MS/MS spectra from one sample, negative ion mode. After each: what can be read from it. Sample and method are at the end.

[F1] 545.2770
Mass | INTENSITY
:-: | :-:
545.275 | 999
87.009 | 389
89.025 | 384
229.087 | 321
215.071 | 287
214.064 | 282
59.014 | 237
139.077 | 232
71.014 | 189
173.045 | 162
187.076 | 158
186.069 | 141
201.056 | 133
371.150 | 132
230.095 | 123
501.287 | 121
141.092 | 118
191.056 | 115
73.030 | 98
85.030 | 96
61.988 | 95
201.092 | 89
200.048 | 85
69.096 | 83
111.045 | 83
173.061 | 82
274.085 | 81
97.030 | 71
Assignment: Mass differences fit CO2 to 501.287. Formula candidates: C30H41O9- (score 0.67, explains 96%); C31H37N4O5- (score 0.32, explains 96%). If C30H41O9-: main product ions: 501.287 C29H41O7-, 371.150 C21H23O6-, 229.087 C14H13O3-, 215.071 C13H11O3-, 201.092 C13H13O2-, 201.056 C12H9O3-, 191.056 C7H11O6-, 187.076 C12H11O2-, 173.061 C11H9O2-, 173.045 C7H9O5-, 141.092 C8H13O2-, 139.077 C8H11O2-, 111.045 C6H7O2-, 97.030 C5H5O2-, 89.025 C3H5O3-, 87.009 C3H3O3-, 85.030 C4H5O2-, 73.030 C3H5O2-, 71.014 C3H3O2-, 59.014 C2H3O2-. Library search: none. CE 27.5.

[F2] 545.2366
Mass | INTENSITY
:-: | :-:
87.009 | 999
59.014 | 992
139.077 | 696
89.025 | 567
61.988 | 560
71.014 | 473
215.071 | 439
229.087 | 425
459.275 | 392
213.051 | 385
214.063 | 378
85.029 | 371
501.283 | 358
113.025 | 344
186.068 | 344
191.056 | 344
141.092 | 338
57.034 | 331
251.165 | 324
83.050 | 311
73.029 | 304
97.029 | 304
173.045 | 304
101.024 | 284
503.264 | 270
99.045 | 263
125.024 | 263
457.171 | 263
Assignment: Small ions: 141.092 C8H13O2-, 125.024 C6H5O3-, 113.025 C5H5O3-, 101.024 C4H5O3-, 99.045 C5H7O2-, 97.029 C5H5O2-, 89.025 C3H5O3-, 87.009 C3H3O3-, 85.029 C4H5O2-, 83.050 C5H7O-, 73.029 C3H5O2-, 71.014 C3H3O2-, 59.014 C2H3O2-, 57.034 C3H5O-. Possible markers: 113.025 (hexuronic acid or hexose fragment), 89.025 (lactate). No formula scored well. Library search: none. CE 27.5.

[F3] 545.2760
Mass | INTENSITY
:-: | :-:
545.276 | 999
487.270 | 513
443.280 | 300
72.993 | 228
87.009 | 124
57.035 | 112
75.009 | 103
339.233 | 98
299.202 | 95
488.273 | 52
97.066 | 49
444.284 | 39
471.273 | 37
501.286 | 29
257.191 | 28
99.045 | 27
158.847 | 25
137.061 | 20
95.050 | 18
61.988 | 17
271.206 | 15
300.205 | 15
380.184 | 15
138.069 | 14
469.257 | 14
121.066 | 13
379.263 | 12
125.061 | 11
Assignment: Tentative composition C30H41O9-. CE 27.5.
Annotated peaks: 545.276 precursor; 501.286 C29H41O7-; 487.270 C28H39O7-; 443.280 C27H39O5-; 339.233 C23H31O2-; 299.202 C20H27O2-; 257.191 C18H25O-; 99.045 C5H7O2-; 97.066 C6H9O-; 87.009 C3H3O3-; 75.009 C2H3O3-; 72.993 C2HO3-; 57.035 C3H5O-

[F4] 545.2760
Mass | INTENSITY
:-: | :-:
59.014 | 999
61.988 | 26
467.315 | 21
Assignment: Tentative composition C30H41O9-. CE 27.5.
Annotated peaks: 59.014 C2H3O2-

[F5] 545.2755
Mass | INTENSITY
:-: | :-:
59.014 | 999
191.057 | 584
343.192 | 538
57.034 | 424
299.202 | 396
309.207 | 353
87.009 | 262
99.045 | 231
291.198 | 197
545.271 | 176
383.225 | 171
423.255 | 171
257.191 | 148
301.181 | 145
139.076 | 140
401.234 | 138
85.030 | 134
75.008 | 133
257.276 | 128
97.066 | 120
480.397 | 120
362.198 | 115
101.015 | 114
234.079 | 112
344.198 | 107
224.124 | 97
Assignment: Tentative composition C30H41O9-. CE 27.5.
Annotated peaks: 545.271 precursor; 423.255 C27H35O4-; 401.234 C24H33O5-; 343.192 C21H27O4-; 309.207 C18H29O4-; 301.181 C19H25O3-; 299.202 C20H27O2-; 291.198 C18H27O3-; 257.191 C18H25O-; 191.057 C7H11O6-; 139.076 C8H11O2-; 99.045 C5H7O2-; 97.066 C6H9O-; 87.009 C3H3O3-; 85.030 C4H5O2-; 75.008 C2H3O3-; 59.014 C2H3O2-; 57.034 C3H5O-

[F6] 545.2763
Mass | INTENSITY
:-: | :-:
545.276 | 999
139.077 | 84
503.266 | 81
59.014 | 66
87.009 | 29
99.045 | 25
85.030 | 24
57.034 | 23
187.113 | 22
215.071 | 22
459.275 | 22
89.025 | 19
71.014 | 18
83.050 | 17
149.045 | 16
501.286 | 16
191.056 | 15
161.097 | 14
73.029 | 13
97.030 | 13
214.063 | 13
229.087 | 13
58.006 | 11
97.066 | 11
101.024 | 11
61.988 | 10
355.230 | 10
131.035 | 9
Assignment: Tentative composition C30H41O9-. CE 27.5.
Annotated peaks: 545.276 precursor; 503.266 C28H39O8-; 501.286 C29H41O7-; 459.275 C27H39O6-; 229.087 C14H13O3-; 215.071 C13H11O3-; 214.063 C13H10O3-•; 191.056 C7H11O6-; 187.113 C13H15O-; 161.097 C11H13O-; 149.045 C5H9O5-; 139.077 C8H11O2-; 131.035 C5H7O4-; 101.024 C4H5O3-; 99.045 C5H7O2-; 97.066 C6H9O-; 97.030 C5H5O2-; 89.025 C3H5O3-; 87.009 C3H3O3-; 85.030 C4H5O2-; 83.050 C5H7O-; 73.029 C3H5O2-; 71.014 C3H3O2-; 59.014 C2H3O2-; 57.034 C3H5O-

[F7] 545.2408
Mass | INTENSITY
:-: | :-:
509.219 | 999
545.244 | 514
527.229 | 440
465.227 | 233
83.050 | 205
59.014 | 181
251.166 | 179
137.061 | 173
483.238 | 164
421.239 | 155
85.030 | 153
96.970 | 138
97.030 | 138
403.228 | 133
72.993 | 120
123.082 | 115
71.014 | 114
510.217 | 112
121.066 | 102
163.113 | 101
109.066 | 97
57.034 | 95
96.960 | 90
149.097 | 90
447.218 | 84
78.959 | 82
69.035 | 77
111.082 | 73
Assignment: Formula candidates: C29H37O10- (score 0.70, explains 86%). If C29H37O10-: assigned ions: 527.229 C29H35O9-, 509.219 C29H33O8-, 483.238 C28H35O7-, 447.218 C28H31O5-, 421.239 C27H33O4-, 403.228 C27H31O3-, 251.166 C15H23O3-, 163.113 C11H15O-, 149.097 C10H13O-, 137.061 C8H9O2-, 123.082 C8H11O-, 121.066 C8H9O-, 111.082 C7H11O-, 109.066 C7H9O-, 97.030 C5H5O2-, 85.030 C4H5O2-, 83.050 C5H7O-, 72.993 C2HO3-, 71.014 C3H3O2-, 69.035 C4H5O-, 59.014 C2H3O2-, 57.034 C3H5O-. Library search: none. CE 27.5.

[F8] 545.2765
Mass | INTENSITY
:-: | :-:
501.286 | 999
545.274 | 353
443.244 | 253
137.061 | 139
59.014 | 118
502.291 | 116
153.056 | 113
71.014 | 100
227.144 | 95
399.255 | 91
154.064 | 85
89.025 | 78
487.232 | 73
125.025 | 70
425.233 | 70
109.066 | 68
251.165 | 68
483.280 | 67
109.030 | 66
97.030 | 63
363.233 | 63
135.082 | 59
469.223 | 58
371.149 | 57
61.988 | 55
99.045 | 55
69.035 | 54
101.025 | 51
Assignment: Formula candidates: C30H41O9- (score 0.62, explains 87%). If C30H41O9-: main product ions: 501.286 C29H41O7-, 469.223 C27H33O7-, 443.244 C26H35O6-, 425.233 C26H33O5-, 399.255 C25H35O4-, 363.233 C25H31O2-, 251.165 C15H23O3-, 227.144 C16H19O-, 153.056 C8H9O3-, 137.061 C8H9O2-, 135.082 C9H11O-, 125.025 C6H5O3-, 109.066 C7H9O-, 109.030 C6H5O2-, 101.025 C4H5O3-, 99.045 C5H7O2-, 97.030 C5H5O2-, 89.025 C3H5O3-, 71.014 C3H3O2-, 69.035 C4H5O-, 59.014 C2H3O2-. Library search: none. CE 27.5.

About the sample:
Study organism: Schisandra chinensis
Acquired on: Q Exactive
Dataset: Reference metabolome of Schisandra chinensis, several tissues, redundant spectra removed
